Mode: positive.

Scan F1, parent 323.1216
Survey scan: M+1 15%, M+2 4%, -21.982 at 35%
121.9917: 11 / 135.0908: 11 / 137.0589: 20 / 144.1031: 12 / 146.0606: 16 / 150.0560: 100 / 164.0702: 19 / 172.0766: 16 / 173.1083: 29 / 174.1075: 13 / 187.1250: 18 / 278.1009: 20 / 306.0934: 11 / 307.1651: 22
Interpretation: Neutral losses: CH3NO to 278.1009. Low-mass fragments fit 144.1031 C7H14NO2+. Formula: undetermined. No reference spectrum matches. RT = 121 s CE 15.

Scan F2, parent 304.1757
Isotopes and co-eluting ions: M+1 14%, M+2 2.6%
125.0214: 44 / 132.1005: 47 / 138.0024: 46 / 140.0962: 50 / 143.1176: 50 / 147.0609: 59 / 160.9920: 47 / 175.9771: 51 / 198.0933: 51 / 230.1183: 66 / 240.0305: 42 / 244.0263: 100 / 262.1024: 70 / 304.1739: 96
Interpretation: Composition C14H26NO6+; not identified further. This scan alone may not settle the call. Much of the strong signal is not assigned to this ion. RT = 120 s CE 15.

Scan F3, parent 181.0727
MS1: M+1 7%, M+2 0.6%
108.0835: 2 / 115.0539: 1 / 115.0571: 1 / 121.0772: 3 / 124.0512: 100 <C5H6N3O+ (loss of C2H3NO)> / 125.0492: 4 / 125.0566: 7 / 128.0680: 2 / 134.0606: 1 / 135.0903: 1 / 138.0937: 2 / 140.0498: 2 / 167.0643: 1 / 181.0725: 31 <C7H9N4O2+ (precursor)>
Interpretation: C7H9N4O2+; most likely C7H8N4O2 as [M+H]+. No structure assigned. This scan alone may not settle the call. (p = 0.78). RT = 119 s CE 15.
Ranked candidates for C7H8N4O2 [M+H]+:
- 0.34 Theophylline, Cn1c(=O)c2[nH]cnc2n(C)c1=O
- 0.06 Paraxanthine, Cn1c(O)nc2ncn(C)c2c1=O
- 0.03 Cn1c2ncnc-2c(O)n(C)c1=O
- 0.57 not listed

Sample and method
Mass spectrometer: Waters SYNAPT G2-S
